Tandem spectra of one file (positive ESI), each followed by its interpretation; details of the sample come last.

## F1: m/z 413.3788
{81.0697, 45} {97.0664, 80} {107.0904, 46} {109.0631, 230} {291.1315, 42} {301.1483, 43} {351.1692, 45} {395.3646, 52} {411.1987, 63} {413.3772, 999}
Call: Tentative composition C29H49O+. Retention 9.8 min.

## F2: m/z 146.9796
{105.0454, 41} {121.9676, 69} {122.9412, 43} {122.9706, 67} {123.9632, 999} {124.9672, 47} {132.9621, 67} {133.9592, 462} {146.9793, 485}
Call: Likely inorganic or metal-containing ion. Retention 10.3 min.

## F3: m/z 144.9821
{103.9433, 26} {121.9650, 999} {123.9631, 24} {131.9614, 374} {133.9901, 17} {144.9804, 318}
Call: Likely inorganic or metal-containing ion. Retention 10.4 min.

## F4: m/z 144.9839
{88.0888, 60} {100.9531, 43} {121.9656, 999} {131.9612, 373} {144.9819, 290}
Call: Tentative composition C5H2N2NaS+. This scan alone may not settle the call. Some main peaks are unassigned, so the spectrum may be mixed. Retention 9.7 min.

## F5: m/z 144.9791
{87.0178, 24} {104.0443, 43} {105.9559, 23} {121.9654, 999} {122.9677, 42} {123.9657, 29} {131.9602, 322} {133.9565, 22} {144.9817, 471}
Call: Likely inorganic or metal-containing ion. Retention 10.0 min.

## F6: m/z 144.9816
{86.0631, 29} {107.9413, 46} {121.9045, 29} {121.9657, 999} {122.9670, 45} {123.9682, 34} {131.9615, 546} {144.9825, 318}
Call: Likely inorganic or metal-containing ion. Retention 10.2 min.

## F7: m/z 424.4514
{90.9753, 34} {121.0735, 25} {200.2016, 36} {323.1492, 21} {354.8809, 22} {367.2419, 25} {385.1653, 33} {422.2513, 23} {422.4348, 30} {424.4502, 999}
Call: Tentative composition C28H58NO+. This scan alone may not settle the call. Retention 9.9 min.

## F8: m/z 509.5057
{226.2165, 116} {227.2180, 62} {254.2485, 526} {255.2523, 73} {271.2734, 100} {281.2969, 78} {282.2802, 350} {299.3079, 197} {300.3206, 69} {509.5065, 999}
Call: Tentative composition C32H65N2O2+. This scan alone may not settle the call. Retention 9.7 min.
Peak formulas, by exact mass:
- m/z 226.2165 C14H28NO+
- m/z 254.2485 C16H32NO+
- m/z 271.2734 C16H35N2O+
- m/z 282.2802 C18H36NO+
- m/z 509.5065 C32H65N2O2+ (precursor)
Ranked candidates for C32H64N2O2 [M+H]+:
- N-[2-(tetradecanoylamino)ethyl]hexadecanamide, CCCCCCCCCCCCCCCC(=O)NCCNC(=O)CCCCCCCCCCCCC (9%)
- N-[4-(tetradecanoylamino)butyl]tetradecanamide, CCCCCCCCCCCCCC(=O)NCCCCNC(=O)CCCCCCCCCCCCC (3%)
- none of these (88%)

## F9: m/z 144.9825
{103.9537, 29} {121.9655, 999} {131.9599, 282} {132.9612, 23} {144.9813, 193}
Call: Probably not a sample metabolite as such: chromium adduct ion, CrC2H7NO3+. Retention 9.8 min.

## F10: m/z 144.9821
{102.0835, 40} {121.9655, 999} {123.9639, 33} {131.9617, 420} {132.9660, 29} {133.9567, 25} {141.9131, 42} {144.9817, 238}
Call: Likely inorganic or metal-containing ion. Retention 9.9 min.

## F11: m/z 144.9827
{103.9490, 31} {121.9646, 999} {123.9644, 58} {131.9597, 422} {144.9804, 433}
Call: Likely inorganic or metal-containing ion. Retention 9.9 min.

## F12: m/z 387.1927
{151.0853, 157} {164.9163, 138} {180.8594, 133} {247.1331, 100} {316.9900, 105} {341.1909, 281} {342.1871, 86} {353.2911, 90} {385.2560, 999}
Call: Tentative composition C21H27N2O5+. This scan alone may not settle the call. Retention 9.9 min.

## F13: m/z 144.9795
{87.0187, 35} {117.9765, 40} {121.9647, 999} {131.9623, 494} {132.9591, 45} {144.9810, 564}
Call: Likely inorganic or metal-containing ion. This scan alone may not settle the call. Retention 10.1 min.

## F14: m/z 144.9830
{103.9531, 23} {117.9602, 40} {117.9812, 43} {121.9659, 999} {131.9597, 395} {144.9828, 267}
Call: Likely inorganic or metal-containing ion. Retention 9.9 min.

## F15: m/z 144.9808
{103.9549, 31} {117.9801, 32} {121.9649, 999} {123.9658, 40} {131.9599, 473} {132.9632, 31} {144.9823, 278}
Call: Likely inorganic or metal-containing ion. Retention 9.9 min.

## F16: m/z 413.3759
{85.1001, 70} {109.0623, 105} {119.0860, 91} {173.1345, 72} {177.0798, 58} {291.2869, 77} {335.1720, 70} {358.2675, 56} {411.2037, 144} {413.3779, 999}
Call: Ion formula C29H49O+; adduct and structure open. This scan alone may not settle the call. Retention 9.8 min.

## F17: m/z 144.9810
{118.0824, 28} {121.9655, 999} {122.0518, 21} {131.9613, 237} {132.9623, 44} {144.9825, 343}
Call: Tentative composition C2H7ClO3P+. This scan alone may not settle the call. Some main peaks are unassigned, so the spectrum may be mixed. Retention 9.9 min.

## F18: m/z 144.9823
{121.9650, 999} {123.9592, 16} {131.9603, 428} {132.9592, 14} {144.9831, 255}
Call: Likely inorganic or metal-containing ion. Retention 10.3 min.

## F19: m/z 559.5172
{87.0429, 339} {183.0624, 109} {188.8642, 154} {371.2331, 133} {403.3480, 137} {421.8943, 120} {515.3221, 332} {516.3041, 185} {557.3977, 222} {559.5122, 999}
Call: Tentative composition C34H68N2NaO2+. Another ion of the same compound would help confirm this. Retention 10.4 min.

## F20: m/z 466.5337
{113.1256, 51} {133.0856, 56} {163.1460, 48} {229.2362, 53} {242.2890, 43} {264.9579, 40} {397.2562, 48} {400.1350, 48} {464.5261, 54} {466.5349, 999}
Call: Tentative composition C32H68N+. This scan alone may not settle the call. Retention 10.4 min.

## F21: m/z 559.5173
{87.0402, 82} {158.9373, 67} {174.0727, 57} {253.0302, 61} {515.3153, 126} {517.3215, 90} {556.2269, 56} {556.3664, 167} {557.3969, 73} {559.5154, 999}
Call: Ion formula C34H68N2NaO2+; adduct and structure open. Another ion of the same compound would help confirm this. Retention 10.4 min.

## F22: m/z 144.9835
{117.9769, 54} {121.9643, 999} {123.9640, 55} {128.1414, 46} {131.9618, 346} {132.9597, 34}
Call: Likely inorganic or metal-containing ion. Retention 9.8 min.

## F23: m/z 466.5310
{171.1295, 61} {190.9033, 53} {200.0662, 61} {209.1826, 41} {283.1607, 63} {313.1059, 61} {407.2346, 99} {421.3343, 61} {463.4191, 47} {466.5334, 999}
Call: Tentative composition C32H68N+. This scan alone may not settle the call. Retention 10.0 min.

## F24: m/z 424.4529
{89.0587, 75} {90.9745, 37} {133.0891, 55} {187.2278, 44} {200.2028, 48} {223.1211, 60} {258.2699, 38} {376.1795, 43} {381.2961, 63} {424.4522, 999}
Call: Tentative composition C28H58NO+. This scan alone may not settle the call. Retention 10.0 min.

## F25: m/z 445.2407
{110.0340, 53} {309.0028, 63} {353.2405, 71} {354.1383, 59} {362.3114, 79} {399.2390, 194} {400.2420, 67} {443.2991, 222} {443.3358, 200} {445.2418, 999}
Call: Fragments with one fitting formula: 110.0340 C4H4N3O+. Retention 10.4 min.

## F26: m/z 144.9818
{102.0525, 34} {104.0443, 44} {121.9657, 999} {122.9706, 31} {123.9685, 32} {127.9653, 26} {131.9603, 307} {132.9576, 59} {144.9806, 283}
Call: Likely inorganic or metal-containing ion. Retention 10.0 min.

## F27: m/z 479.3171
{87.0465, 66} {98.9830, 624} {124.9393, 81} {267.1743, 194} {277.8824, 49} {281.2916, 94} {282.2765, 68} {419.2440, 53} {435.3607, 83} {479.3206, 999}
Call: Tentative composition C28H47O4S+. This scan alone may not settle the call. Retention 9.8 min.

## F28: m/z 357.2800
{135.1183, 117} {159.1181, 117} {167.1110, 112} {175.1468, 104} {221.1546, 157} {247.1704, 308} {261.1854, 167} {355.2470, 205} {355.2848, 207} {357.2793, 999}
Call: Ion formula C24H37O2+; adduct and structure open. This scan alone may not settle the call. Retention 10.2 min.

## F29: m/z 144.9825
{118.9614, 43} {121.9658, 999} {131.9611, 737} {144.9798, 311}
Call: Tentative composition C5H2N2NaS+. Some main peaks are unassigned, so the spectrum may be mixed. Retention 9.7 min.

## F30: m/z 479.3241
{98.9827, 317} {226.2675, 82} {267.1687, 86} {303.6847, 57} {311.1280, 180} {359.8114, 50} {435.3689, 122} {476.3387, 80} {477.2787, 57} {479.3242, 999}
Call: Not annotated. Retention 9.9 min.

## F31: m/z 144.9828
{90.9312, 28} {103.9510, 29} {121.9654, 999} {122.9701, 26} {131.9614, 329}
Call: Likely inorganic or metal-containing ion. Retention 10.2 min.

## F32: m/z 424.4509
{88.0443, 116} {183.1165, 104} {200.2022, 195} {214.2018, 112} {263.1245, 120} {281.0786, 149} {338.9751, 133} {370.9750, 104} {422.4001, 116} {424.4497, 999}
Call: Tentative composition C28H58NO+. Retention 9.9 min.

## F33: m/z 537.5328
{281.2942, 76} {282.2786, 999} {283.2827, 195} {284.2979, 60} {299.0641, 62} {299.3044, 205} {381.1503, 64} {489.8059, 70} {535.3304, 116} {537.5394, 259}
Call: [M+H]+ of C34H68N2O2; a weak lead is N-[2-(hexadecanoylamino)ethyl]hexadecanamide, CCCCCCCCCCCCCCCC(=O)NCCNC(=O)CCCCCCCCCCCCCCC or something close to it. Likely class: Fatty Acyls. This scan alone may not settle the call. Retention 10.4 min.
Peak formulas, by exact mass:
- m/z 281.2942 C18H37N2+
- m/z 282.2786 C18H36NO+
- m/z 299.3044 C18H39N2O+
- m/z 537.5394 C34H69N2O2+ (precursor)
Ranked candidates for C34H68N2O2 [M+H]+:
- N-[2-(hexadecanoylamino)ethyl]hexadecanamide, CCCCCCCCCCCCCCCC(=O)NCCNC(=O)CCCCCCCCCCCCCCC (58%)
- none of these (42%)

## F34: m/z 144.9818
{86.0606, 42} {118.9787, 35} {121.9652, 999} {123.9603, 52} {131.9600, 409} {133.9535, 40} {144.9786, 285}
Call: Likely inorganic or metal-containing ion. Retention 9.8 min.

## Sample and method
Organism: Homo sapiens
MS platform: maXis
Study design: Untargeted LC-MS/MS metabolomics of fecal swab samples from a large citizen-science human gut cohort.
This injection: extract: 90% ethanol, resuspended in 50% methanol; material: feces; clinical group: healthy
Dataset: AmericanGut3K dataset
Keywords: Fecal
Accession: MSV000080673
